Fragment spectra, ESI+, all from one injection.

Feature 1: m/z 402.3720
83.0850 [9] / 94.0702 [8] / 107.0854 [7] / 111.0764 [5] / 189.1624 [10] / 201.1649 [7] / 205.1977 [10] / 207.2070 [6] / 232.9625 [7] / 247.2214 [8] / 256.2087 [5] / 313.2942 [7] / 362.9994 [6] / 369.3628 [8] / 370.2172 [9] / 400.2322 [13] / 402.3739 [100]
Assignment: Composition C27H48NO+; not identified further. A better scan would help confirm this. Retention 9.4 min.

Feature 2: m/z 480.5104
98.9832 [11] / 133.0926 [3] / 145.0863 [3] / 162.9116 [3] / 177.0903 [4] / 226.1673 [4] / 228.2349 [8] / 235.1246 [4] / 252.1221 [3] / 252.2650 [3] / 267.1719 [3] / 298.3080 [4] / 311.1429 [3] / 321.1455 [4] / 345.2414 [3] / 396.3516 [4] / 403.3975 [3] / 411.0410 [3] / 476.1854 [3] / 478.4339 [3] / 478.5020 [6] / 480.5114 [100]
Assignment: Best ion formula, uncertain: C32H66NO+. A better scan would help confirm this. Retention 9.4 min.

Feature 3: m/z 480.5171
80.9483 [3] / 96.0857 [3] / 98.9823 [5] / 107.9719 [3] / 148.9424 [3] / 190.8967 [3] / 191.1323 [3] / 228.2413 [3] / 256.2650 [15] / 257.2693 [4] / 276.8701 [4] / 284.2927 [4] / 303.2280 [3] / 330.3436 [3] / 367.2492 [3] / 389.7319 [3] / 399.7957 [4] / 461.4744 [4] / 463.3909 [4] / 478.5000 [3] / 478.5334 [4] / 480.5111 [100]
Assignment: Best ion formula, uncertain: C32H66NO+. A better scan would help confirm this. Retention 9.4 min.

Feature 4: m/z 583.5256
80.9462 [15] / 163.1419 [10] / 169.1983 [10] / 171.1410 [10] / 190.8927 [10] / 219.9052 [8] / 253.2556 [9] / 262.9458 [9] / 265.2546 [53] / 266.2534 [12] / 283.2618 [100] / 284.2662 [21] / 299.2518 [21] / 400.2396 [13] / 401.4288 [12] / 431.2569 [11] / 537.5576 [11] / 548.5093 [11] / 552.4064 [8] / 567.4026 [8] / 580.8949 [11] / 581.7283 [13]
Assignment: Composition C36H71O5+; not identified further. A better scan would help confirm this. Retention 9.5 min.

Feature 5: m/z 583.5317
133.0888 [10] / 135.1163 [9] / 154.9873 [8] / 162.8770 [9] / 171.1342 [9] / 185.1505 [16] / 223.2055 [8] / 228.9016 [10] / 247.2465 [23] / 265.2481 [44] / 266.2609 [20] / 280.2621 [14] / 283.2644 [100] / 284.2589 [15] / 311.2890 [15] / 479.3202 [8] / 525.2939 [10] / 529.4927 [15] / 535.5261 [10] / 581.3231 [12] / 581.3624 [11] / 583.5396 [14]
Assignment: Composition C36H71O5+; not identified further. A better scan would help confirm this. Retention 9.6 min.

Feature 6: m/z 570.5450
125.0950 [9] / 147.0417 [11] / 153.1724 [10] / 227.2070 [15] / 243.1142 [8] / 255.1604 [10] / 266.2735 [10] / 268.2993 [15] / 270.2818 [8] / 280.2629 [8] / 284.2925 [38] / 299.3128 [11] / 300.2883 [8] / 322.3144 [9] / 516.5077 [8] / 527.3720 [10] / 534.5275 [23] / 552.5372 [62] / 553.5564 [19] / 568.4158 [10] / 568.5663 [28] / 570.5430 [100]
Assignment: Best ion formula, uncertain: C35H72NO4+. Retention 9.6 min.

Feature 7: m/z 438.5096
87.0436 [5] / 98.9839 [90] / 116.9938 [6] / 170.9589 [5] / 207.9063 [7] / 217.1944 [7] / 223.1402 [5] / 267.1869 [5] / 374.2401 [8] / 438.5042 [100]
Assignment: Likely inorganic or metal-containing ion. (p = 0.80). Retention 9.6 min.

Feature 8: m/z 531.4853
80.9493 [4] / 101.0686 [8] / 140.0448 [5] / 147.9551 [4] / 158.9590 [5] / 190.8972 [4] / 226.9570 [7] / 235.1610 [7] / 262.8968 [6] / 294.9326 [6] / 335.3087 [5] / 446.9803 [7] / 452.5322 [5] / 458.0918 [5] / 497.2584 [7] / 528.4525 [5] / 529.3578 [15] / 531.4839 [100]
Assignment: Best ion formula, uncertain: C32H64N2NaO2+. Another ion of the same compound would help confirm this. Retention 9.7 min.

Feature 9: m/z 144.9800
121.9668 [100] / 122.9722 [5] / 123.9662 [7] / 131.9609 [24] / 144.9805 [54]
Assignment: Likely inorganic or metal-containing ion. A better scan would help confirm this. (p = 0.54). Retention 9.8 min.

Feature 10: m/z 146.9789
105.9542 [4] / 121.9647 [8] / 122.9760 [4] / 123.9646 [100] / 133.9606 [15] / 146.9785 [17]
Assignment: Likely inorganic or metal-containing ion. (p = 0.80). Retention 10.0 min.

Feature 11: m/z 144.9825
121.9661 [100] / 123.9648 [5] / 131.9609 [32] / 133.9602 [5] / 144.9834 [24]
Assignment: Likely inorganic or metal-containing ion. (p = 0.80). Retention 10.1 min.

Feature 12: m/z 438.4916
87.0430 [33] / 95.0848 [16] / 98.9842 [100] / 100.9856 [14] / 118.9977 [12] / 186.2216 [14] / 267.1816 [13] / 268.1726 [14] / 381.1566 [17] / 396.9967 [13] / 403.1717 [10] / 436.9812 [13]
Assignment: Low-mass fragments fit 95.0848 C7H11+, 87.0430 C4H7O2+. Retention 10.2 min.

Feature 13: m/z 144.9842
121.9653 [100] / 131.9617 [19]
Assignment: Likely inorganic or metal-containing ion. (p = 0.80). Retention 10.3 min.

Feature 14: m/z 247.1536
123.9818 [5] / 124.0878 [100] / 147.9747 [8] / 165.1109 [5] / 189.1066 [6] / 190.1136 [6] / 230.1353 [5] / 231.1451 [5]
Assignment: Tentative formulas, best first: C12H23O5+, score 0.35. Retention 10.4 min.

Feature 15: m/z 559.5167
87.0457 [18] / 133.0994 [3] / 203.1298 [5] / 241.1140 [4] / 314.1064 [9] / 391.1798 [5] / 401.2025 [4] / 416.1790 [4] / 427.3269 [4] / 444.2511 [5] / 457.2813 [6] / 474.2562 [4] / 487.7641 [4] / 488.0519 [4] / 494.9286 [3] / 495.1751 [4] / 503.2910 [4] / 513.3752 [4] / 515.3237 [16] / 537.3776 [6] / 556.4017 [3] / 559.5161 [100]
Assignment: Composition C34H68N2NaO2+; not identified further. Another ion of the same compound would help confirm this. Retention 10.4 min.

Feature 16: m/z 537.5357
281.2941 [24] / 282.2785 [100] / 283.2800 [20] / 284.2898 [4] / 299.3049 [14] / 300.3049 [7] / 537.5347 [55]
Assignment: [M+H]+ of C34H68N2O2; a weak lead is N-[2-(hexadecanoylamino)ethyl]hexadecanamide, CCCCCCCCCCCCCCCC(=O)NCCNC(=O)CCCCCCCCCCCCCCC or something close to it. A better scan would help confirm this. (p = 0.70). Retention 10.4 min.
Ranked candidates for C34H68N2O2 [M+H]+: N-[2-(hexadecanoylamino)ethyl]hexadecanamide, CCCCCCCCCCCCCCCC(=O)NCCNC(=O)CCCCCCCCCCCCCCC 0.70; something else 0.30
Annotated peaks: 281.2941: C18H37N2+; 282.2785: C18H36NO+; 299.3049: C18H39N2O+; 537.5347: C34H69N2O2+ precursor

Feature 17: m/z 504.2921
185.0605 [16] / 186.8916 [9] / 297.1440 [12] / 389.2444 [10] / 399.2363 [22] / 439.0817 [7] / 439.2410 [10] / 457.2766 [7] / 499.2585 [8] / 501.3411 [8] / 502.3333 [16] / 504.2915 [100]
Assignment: Best ion formula, uncertain: C26H43NNaO7+. Retention 10.5 min.

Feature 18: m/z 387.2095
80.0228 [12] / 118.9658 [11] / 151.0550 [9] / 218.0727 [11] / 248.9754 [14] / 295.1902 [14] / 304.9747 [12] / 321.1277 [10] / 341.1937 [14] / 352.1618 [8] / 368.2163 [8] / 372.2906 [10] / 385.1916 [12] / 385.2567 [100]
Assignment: Best ion formula, uncertain: C22H31N2O2S+. A better scan would help confirm this. Retention 10.5 min.

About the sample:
Organism or sample type: Homo sapiens
MS platform: maXis
Study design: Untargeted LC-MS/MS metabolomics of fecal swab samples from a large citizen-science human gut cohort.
Clinical group: unhealthy (not otherwise specified)
Material: feces
Extract: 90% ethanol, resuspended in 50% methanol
Data set: AmericanGut3K dataset
